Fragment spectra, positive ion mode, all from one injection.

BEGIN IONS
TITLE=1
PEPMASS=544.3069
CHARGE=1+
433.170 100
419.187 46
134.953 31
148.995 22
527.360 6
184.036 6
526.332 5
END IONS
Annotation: Tentative composition C34H42NO5+. A better scan would help confirm this. Some main peaks are unassigned, so the spectrum may be mixed. Retention time: 6.5 min.

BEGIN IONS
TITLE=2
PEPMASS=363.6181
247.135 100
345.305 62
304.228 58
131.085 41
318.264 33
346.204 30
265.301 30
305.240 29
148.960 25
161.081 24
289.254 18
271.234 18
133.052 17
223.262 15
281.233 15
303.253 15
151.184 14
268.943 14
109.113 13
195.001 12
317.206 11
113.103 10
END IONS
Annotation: Small ions: 161.081 C7H13O4+, 133.052 C6H5N4+, 131.085 C10H11+. Retention time: 8.3 min.

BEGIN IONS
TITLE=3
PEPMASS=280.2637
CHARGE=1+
280.264 100 precursor
263.237 70 C18H31O+
245.227 44 C18H29+
95.086 9 C7H11+
109.101 9 C8H13+
123.117 8 C9H15+
165.164 8 C12H21+
114.091 7 C6H12NO+
128.107 7 C7H14NO+
142.123 6 C8H16NO+
149.133 6 C11H17+
179.180 6 C13H23+
151.148 6 C11H19+
97.101 6 C7H13+
121.101 5 C9H13+
163.148 5 C12H19+
161.133 5
156.138 5 C9H18NO+
184.170 5 C11H22NO+
137.133 5 C10H17+
135.117 5 C10H15+
147.117 5 C11H15+
END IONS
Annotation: Probably FA 18:2 amide, C18H33NO, as [M+H]+. Retention time: 8.5 min.

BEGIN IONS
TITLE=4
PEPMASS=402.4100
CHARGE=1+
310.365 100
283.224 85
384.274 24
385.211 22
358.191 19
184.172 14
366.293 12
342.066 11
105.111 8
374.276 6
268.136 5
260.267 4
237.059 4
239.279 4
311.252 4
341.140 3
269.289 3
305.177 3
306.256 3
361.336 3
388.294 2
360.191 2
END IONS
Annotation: The ion is C28H52N+. A better scan would help confirm this. Some main peaks are unassigned, so the spectrum may be mixed. Retention time: 9.2 min.

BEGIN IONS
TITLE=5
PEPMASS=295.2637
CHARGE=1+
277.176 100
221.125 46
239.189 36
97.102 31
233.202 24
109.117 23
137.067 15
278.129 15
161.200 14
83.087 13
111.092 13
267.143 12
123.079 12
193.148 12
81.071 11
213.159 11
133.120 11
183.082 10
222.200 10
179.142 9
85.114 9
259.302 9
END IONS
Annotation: Tentative composition C19H35O2+. Some main peaks are unassigned, so the spectrum may be mixed. Retention time: 9.9 min.

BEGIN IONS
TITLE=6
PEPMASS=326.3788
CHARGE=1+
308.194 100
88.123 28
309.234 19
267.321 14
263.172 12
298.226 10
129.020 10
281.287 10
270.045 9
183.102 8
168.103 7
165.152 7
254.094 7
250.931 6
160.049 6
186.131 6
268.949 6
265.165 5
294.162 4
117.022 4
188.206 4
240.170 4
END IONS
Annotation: Tentative composition C22H48N+. Retention time: 10.1 min.

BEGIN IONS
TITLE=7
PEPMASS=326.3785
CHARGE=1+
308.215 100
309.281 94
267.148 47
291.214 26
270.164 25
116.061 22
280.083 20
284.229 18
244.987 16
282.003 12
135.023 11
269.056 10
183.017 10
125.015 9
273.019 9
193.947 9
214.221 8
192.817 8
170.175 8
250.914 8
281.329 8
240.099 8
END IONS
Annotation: Tentative composition C22H48N+. Some main peaks are unassigned, so the spectrum may be mixed. Retention time: 11.0 min.

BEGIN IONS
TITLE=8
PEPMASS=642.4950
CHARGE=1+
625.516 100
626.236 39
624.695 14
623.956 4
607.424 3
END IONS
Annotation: The ion is C36H68NO8+. A better scan would help confirm this. Some main peaks are unassigned, so the spectrum may be mixed. Retention time: 11.4 min.

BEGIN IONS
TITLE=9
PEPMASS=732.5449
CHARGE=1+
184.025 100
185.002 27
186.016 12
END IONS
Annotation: Candidate ion formulas, none certain: C40H80NO6P2+, score 0.13. Retention time: 17.3 min.

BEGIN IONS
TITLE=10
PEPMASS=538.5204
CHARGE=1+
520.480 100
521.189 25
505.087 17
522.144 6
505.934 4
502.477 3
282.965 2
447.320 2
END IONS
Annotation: Tentative composition C34H68NO3+. Retention time: 21.3 min.

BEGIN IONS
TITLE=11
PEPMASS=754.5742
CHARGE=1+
613.557 100 C41H73O3+
330.280 29 C22H36NO+
362.278 28
363.281 17
361.275 17 C23H37O3+
203.180 15 C15H23+
119.086 11 C9H11+
95.086 10 C7H11+
365.306 10 C23H41O3+
99.117 10 C7H15+
393.296 8
133.102 8 C10H13+
121.101 8 C9H13+
269.227 7 C20H29+
113.133 7 C8H17+
295.320 7
91.054 6 C7H7+
93.070 6 C7H9+
105.070 6 C8H9+
131.086 6 C10H11+
97.101 6 C7H13+
107.086 5 C8H11+
END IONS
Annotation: Ion C43H81NO7P+, likely [M+H]+ of C43H80NO7P; structure open. A better scan would help confirm this. Retention time: 22.4 min.

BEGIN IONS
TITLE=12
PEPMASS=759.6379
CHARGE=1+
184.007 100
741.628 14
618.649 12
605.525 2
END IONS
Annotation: Tentative composition C43H88N2O6P+. Retention time: 22.6 min.

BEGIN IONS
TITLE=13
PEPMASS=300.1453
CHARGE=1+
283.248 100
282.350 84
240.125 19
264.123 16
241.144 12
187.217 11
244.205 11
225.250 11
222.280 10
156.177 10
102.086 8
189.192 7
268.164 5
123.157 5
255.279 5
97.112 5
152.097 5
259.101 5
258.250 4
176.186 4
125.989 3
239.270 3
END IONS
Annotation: Neutral losses: 2 H2O to 264.123, C2H4O2 to 240.125. Retention time: 26.1 min.

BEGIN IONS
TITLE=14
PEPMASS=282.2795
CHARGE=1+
282.280 100 precursor
265.254 22 C18H33O+
247.243 22 C18H31+
97.101 9 C7H13+
111.117 8 C8H15+
114.092 8 C6H12NO+
135.117 6 C10H15+
128.107 6 C7H14NO+
149.133 6 C11H17+
95.086 5 C7H11+
100.076 5 C5H10NO+
142.123 4 C8H16NO+
109.101 4 C8H13+
121.101 4 C9H13+
163.149 4
156.139 4 C9H18NO+
111.081 3 C7H11O+
123.117 3 C9H15+
139.112 3 C9H15O+
170.154 3 C10H20NO+
125.097 3 C8H13O+
177.164 3
END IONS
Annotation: Tentatively the lipid FA 18:1 amide (C18H35NO, [M+H]+). Retention time: 26.1 min.

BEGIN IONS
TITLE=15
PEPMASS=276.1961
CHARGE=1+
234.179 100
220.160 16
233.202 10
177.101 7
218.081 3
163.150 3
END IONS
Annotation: The ion is C17H26NO2+. A better scan would help confirm this. Some main peaks are unassigned, so the spectrum may be mixed. Retention time: 28.8 min.

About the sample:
Source: Homo sapiens
MS platform: LTQ Orbitrap Velos
Preparation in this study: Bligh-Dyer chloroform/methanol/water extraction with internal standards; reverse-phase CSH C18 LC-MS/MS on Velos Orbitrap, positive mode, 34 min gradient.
Treatment: SARS-CoV-2 infection (USA-WA1/2020)
Strain: HEK293T-ACE2
Material: cells
Data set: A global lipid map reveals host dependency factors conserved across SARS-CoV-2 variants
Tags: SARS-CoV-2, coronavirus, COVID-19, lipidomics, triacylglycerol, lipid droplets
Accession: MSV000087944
